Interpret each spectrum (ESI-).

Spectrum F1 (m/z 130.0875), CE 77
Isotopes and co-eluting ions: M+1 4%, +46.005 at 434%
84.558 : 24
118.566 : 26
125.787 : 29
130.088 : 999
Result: The ion is C6H12NO2-. A better scan would help confirm this. tR 6.0 min.

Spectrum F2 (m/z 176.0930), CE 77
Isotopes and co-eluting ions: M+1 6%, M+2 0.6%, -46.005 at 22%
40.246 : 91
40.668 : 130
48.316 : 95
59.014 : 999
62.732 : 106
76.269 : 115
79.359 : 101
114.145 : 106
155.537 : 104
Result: The ion is C7H14NO4-. A better scan would help confirm this. Confidence 0.96. tR 6.0 min.

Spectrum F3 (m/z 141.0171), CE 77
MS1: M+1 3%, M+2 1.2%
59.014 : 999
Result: The ion is C4H6NaO4-. Another ion of the same compound would help confirm this. Confidence 0.90. tR 6.0 min.

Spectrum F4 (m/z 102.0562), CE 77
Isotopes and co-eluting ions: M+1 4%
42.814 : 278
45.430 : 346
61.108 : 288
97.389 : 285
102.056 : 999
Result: The ion is C4H8NO2-. A better scan would help confirm this. Some main peaks are unassigned, so the spectrum may be mixed. tR 6.1 min.

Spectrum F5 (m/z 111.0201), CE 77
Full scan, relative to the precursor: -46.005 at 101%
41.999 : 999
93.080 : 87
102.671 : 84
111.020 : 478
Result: The ion is C4H3N2O2-. A better scan would help confirm this. Confidence 0.98. tR 6.1 min.

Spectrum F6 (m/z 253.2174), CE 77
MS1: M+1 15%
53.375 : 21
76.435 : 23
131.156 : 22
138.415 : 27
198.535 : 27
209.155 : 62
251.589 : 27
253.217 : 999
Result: The ion is C16H29O2-. A better scan would help confirm this. tR 6.0 min.

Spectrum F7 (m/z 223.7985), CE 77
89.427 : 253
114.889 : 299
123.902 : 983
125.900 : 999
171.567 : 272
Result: Reads as inorganic or metal-containing ion. A better scan would help confirm this. Confidence 0.78. tR 6.0 min.

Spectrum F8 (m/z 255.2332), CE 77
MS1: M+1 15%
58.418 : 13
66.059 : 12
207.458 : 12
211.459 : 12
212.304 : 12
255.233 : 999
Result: The ion is C16H31O2-. A better scan would help confirm this. tR 6.1 min.

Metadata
Organism or sample type: Escherichia coli
MS platform: Thermo Orbitrap Exploris 240
Time: 0 h
Dose: 4x MIC
Material: bacterial cell pellet
Strain: clinical isolate
Title: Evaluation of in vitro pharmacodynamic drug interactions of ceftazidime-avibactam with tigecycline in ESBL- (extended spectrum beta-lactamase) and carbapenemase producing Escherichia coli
